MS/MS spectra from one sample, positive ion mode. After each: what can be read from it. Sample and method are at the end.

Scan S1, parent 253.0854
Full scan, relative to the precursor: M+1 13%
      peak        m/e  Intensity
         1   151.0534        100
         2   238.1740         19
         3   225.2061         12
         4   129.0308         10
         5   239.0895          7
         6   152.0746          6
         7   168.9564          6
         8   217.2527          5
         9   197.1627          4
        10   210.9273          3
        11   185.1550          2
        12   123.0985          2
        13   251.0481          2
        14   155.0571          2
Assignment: Ion formula probably C16H13O3+. This scan alone may not settle the call. RT = 74.4 min Energy setting: 35.
Peaks: 151.0534 C12H7+

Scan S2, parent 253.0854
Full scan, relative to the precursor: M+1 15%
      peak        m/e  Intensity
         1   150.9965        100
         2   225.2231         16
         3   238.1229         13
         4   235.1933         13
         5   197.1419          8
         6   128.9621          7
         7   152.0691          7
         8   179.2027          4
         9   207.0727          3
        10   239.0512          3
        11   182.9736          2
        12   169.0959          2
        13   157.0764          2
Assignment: Ion formula probably C16H13O3+. This scan alone may not settle the call. Much of the strong signal is not assigned to this ion. RT = 74.4 min Energy setting: 35.

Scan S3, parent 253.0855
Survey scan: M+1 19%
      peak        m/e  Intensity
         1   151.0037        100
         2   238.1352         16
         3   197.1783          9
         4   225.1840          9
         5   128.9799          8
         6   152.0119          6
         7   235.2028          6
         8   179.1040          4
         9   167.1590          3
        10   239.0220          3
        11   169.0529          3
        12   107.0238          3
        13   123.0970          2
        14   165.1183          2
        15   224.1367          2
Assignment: Ion formula probably C16H13O3+. This scan alone may not settle the call. Much of the strong signal is not assigned to this ion. RT = 74.4 min Energy setting: 35.

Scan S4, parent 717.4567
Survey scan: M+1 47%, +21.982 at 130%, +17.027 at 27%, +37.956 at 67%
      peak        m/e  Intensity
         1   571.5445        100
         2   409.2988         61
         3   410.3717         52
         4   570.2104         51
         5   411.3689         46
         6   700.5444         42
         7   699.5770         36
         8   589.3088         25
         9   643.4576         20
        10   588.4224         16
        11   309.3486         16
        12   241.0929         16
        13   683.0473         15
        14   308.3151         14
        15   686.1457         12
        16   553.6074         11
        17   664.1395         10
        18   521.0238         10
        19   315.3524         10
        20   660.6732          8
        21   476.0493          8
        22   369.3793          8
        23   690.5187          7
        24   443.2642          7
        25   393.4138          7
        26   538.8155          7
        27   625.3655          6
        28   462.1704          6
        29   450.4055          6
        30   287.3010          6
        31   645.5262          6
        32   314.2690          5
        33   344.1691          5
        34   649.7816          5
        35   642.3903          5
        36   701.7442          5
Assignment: Ion formula probably C41H65O10+. Much of the strong signal is not assigned to this ion. RT = 74.8 min Energy setting: 35.

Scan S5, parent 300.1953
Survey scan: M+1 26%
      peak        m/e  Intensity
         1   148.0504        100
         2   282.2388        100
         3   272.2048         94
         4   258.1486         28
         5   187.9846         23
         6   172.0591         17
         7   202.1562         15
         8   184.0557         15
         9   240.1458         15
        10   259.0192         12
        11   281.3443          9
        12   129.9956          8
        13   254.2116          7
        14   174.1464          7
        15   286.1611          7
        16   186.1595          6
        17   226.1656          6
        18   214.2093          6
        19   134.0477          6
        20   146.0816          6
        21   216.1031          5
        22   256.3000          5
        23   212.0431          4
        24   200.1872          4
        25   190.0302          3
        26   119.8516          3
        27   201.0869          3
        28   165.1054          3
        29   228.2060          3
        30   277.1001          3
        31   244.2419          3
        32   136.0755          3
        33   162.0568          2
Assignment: Mass differences fit C3H6 to 258.1486. No formula scored well. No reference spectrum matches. RT = 74.9 min Energy setting: 35.

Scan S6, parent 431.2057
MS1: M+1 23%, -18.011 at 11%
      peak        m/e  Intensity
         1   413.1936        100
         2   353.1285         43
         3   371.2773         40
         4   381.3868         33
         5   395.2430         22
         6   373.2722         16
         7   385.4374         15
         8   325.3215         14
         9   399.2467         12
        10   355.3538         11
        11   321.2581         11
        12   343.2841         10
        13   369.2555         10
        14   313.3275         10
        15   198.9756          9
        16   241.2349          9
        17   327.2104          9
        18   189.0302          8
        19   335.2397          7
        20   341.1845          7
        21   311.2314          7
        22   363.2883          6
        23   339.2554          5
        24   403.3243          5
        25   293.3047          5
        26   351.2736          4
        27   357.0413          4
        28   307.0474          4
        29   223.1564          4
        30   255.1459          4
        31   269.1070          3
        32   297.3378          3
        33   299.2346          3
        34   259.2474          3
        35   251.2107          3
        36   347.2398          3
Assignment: Ion formula probably C24H31O7+. Much of the strong signal is not assigned to this ion. RT = 75.1 min Energy setting: 35.

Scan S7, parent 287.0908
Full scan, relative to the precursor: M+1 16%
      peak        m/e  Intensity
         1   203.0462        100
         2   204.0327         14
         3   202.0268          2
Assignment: Ion formula probably C16H15O5+. This scan alone may not settle the call. Much of the strong signal is not assigned to this ion. RT = 75.1 min Energy setting: 35.

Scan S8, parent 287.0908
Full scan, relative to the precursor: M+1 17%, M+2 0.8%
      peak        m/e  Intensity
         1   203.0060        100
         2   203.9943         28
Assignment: Ion formula probably C16H15O5+. This scan alone may not settle the call. Much of the strong signal is not assigned to this ion. RT = 75.1 min Energy setting: 35.

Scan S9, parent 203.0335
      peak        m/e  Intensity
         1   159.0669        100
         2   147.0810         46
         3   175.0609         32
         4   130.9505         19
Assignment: Ion formula probably C11H7O4+. May be an in-source fragment. Much of the strong signal is not assigned to this ion. RT = 75.2 min Energy setting: 35.

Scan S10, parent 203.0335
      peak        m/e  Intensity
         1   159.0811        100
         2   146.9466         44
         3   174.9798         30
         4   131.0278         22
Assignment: Ion formula probably C11H7O4+. May be an in-source fragment. Much of the strong signal is not assigned to this ion. RT = 75.3 min Energy setting: 35.

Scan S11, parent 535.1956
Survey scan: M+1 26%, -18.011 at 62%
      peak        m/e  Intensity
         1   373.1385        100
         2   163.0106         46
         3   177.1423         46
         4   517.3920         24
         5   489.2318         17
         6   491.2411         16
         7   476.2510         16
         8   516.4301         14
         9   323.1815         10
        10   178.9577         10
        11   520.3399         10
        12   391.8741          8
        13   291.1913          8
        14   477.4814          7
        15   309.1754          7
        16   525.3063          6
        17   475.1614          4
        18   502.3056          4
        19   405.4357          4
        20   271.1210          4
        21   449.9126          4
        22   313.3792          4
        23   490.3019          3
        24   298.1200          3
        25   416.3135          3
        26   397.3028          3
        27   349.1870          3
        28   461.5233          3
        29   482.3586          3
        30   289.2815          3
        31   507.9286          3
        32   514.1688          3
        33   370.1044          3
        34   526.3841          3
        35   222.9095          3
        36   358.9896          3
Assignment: No formula scored well. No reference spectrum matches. RT = 75.4 min Energy setting: 35.

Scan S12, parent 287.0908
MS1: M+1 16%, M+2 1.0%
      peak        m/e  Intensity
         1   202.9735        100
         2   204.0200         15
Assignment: Ion formula probably C16H15O5+. This scan alone may not settle the call. Much of the strong signal is not assigned to this ion. RT = 75.5 min Energy setting: 35.

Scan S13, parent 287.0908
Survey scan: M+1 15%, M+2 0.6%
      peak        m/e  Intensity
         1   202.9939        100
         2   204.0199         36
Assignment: Ion formula probably C16H15O5+. This scan alone may not settle the call. Much of the strong signal is not assigned to this ion. RT = 75.5 min Energy setting: 35.

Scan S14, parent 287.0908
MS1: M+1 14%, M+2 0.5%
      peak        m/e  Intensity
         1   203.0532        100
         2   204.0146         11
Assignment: Ion formula probably C16H15O5+. This scan alone may not settle the call. Much of the strong signal is not assigned to this ion. RT = 75.6 min Energy setting: 35.

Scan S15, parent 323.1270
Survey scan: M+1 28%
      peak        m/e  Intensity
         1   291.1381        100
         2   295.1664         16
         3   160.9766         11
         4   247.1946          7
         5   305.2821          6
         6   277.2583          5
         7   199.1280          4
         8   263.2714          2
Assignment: Ranked ion formulas (unconfirmed): C20H19O4+ (score 0.17, explains 28%). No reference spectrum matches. RT = 75.7 min Energy setting: 35.

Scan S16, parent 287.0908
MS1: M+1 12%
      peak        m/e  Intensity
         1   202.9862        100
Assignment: Ion formula probably C16H15O5+. This scan alone may not settle the call. Much of the strong signal is not assigned to this ion. RT = 75.8 min Energy setting: 35.

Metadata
Listed for the study as a whole: Petroselinum crispum, blank sample
Acquired on: LTQ-FT (Thermo Fisher Scientific)
Sample: treatment: cultivation shelf grown; tissue: root; cultivar: Paramount; organism: Petroselinum crispum
Dataset: LC-MS analysis of parsley
Repository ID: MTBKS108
